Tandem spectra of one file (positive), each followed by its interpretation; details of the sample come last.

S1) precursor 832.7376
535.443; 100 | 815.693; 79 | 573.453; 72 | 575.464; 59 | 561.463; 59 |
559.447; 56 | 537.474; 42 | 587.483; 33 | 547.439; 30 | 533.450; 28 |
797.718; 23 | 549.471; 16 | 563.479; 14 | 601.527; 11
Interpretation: Tentative composition C52H98NO6+. Some main peaks are unassigned, so the spectrum may be mixed. Observed at 27.0 min.

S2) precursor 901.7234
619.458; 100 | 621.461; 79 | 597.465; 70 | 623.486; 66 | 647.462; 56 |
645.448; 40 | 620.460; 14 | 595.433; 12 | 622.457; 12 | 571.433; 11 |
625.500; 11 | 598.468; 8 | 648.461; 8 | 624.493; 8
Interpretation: Tentative composition C57H98NaO6+. This scan alone may not settle the call. Observed at 27.0 min.

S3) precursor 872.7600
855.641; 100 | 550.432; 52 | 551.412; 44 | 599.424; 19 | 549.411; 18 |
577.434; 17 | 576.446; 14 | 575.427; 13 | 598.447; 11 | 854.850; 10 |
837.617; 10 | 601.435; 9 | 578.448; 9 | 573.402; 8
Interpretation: Composition C55H100NO6+; not identified further. The selected precursor is its M+2 isotope peak. Observed at 27.0 min.

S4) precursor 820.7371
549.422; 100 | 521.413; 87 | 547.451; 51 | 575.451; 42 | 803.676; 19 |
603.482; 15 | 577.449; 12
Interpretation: Composition C51H98NO6+; not identified further. This scan alone may not settle the call. Some main peaks are unassigned, so the spectrum may be mixed. Observed at 27.1 min.

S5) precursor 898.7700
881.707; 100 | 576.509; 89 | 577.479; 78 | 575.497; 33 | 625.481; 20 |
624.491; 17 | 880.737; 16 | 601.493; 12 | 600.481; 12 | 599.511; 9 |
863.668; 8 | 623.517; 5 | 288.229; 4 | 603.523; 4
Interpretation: Tentative composition C57H102NO6+. The selected precursor is its M+2 isotope peak. Observed at 27.1 min.

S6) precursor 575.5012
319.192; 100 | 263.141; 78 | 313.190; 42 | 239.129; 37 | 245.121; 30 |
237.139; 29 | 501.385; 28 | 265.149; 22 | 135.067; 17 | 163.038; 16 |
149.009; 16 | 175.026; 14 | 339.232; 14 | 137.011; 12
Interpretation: Composition C37H67O4+; not identified further. This scan alone may not settle the call. Some main peaks are unassigned, so the spectrum may be mixed. Observed at 27.2 min.

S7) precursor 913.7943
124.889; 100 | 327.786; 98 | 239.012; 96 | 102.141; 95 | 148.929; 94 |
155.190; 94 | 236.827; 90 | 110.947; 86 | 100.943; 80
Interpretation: Tentative composition C57H105N2O6+. This ion alone may not settle the call. Observed at 27.2 min.

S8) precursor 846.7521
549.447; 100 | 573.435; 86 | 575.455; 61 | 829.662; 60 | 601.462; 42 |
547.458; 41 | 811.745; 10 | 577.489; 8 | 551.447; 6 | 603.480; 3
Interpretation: Composition C53H100NO6+; not identified further. This scan alone may not settle the call. Observed at 27.2 min.

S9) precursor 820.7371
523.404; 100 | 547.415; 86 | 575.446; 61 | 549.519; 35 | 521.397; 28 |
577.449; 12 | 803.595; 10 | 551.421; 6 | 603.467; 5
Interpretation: Tentative composition C51H98NO6+. Some main peaks are unassigned, so the spectrum may be mixed. Observed at 27.2 min.

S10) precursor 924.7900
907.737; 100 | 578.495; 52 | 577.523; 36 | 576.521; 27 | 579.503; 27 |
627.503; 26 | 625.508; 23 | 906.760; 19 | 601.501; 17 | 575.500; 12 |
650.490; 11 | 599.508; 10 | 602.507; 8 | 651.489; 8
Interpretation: Tentative composition C59H104NO6+. The selected precursor is its M+2 isotope peak. Estimated probability 0.84. Observed at 27.3 min.

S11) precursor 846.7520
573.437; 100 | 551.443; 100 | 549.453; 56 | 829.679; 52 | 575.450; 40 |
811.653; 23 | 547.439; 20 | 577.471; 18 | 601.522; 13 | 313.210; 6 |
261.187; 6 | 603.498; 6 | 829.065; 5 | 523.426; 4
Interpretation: Composition C53H100NO6+; not identified further. This scan alone may not settle the call. Some main peaks are unassigned, so the spectrum may be mixed. Observed at 27.4 min.

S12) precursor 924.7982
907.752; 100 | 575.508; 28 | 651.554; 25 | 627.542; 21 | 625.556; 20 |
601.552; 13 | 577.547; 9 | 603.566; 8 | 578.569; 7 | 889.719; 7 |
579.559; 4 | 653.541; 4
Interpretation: Composition C59H106NO6+; not identified further. Observed at 27.4 min.

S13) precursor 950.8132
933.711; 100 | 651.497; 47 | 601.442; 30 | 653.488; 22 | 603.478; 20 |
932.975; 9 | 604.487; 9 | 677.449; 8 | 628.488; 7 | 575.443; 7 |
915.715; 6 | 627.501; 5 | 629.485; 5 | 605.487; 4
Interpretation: Tentative composition C61H108NO6+. Some main peaks are unassigned, so the spectrum may be mixed. Observed at 27.4 min.

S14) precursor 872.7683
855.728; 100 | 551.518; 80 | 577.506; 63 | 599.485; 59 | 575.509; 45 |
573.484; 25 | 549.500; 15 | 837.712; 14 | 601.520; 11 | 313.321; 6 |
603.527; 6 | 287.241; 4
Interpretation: Composition C55H102NO6+; not identified further. Observed at 27.5 min.

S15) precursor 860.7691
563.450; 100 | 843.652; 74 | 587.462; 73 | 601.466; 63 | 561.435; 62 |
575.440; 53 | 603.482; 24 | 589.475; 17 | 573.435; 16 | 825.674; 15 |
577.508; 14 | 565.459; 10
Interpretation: Tentative composition C54H102NO6+. Some main peaks are unassigned, so the spectrum may be mixed. Observed at 27.5 min.

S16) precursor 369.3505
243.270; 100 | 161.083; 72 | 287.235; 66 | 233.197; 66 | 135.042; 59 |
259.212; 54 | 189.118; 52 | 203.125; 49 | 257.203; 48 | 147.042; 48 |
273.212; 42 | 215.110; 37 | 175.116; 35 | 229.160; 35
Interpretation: Composition C27H45+; not identified further. This scan alone may not settle the call. Some main peaks are unassigned, so the spectrum may be mixed. Observed at 27.5 min.

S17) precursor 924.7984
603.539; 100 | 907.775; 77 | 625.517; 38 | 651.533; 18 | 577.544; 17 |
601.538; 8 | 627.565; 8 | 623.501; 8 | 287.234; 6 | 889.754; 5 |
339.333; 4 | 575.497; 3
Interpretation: Composition C59H106NO6+; not identified further. Likely class: Glycerolipids. This scan alone may not settle the call. Estimated probability 0.97. Observed at 27.5 min.
Annotated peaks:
- 907.775: C59H103O6+ (NH3 lost)
- 651.533: C43H71O4+
- 625.517: C41H69O4+
- 623.501: C41H67O4+
- 603.539: C42H69NO+•
- 601.538: C36H73O6+

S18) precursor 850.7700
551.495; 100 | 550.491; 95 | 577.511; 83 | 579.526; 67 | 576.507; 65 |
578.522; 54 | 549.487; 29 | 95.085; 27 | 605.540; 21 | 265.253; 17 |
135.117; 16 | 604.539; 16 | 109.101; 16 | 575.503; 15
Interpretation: Small ions: 135.117 C10H15+, 109.101 C8H13+, 95.085 C7H11+. Formula: undetermined. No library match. Observed at 27.6 min.

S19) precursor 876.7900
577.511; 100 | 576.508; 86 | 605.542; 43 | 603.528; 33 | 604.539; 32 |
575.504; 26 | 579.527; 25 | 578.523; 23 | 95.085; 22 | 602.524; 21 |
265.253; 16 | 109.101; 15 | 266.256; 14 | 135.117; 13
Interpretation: Tentative composition C55H104NO6+. The selected precursor is its M+2 isotope peak. Observed at 27.6 min.

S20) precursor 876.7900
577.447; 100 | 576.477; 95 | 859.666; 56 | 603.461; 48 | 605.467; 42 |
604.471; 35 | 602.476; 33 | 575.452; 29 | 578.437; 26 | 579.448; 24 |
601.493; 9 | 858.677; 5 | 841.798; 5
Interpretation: Tentative composition C55H104NO6+. The selected precursor is its M+2 isotope peak. Estimated probability 0.57. Observed at 27.6 min.

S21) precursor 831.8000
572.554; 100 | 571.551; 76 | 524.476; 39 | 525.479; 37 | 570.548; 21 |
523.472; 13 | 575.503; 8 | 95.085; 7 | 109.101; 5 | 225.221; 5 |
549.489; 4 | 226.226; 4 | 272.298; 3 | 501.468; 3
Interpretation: Small ions: 109.101 C8H13+, 95.085 C7H11+. Formula: undetermined. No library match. Observed at 27.6 min.

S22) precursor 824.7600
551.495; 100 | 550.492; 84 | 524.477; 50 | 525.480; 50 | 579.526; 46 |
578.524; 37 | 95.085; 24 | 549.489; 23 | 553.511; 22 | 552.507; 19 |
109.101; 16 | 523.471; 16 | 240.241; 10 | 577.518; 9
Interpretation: Tentative composition C51H100NO6+. The selected precursor is its M+2 isotope peak. Observed at 27.6 min.

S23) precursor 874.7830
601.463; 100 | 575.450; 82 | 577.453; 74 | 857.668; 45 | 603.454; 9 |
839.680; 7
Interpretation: Composition C55H104NO6+; not identified further. This scan alone may not settle the call. Some main peaks are unassigned, so the spectrum may be mixed. Observed at 27.6 min.

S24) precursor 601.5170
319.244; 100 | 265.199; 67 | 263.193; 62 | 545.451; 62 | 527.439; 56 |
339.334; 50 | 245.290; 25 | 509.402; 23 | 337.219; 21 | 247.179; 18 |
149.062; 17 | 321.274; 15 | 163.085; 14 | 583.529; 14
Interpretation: Tentative composition C39H69O4+. This scan alone may not settle the call. Some main peaks are unassigned, so the spectrum may be mixed. Observed at 27.6 min.

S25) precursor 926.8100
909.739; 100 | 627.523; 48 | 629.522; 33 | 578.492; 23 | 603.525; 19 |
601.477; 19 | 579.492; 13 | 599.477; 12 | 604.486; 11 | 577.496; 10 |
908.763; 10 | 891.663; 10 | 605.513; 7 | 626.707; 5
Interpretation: Tentative composition C59H106NO6+. The selected precursor is its M+2 isotope peak. Observed at 27.7 min.

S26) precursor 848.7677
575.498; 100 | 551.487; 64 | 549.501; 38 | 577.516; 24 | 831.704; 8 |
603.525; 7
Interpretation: Composition C53H102NO6+; not identified further. This scan alone may not settle the call. Observed at 27.7 min.

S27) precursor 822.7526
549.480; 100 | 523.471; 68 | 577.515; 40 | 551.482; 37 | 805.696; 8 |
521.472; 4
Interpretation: Composition C51H100NO6+; not identified further. This scan alone may not settle the call. Observed at 27.7 min.

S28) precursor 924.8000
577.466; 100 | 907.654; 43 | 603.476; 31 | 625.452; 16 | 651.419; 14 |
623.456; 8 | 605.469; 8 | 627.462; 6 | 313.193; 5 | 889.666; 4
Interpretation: Tentative composition C59H106NO6+. Some main peaks are unassigned, so the spectrum may be mixed. Observed at 27.7 min.

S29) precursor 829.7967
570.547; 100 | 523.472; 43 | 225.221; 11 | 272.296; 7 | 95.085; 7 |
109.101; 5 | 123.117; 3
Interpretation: Small ions: 109.101 C8H13+, 95.085 C7H11+. Formula: undetermined. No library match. Observed at 27.7 min.

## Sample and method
MS platform: LTQ Velos ETD
Method: LC-MS/MS lipidomics positive mode
Run type: pooled QC
Study: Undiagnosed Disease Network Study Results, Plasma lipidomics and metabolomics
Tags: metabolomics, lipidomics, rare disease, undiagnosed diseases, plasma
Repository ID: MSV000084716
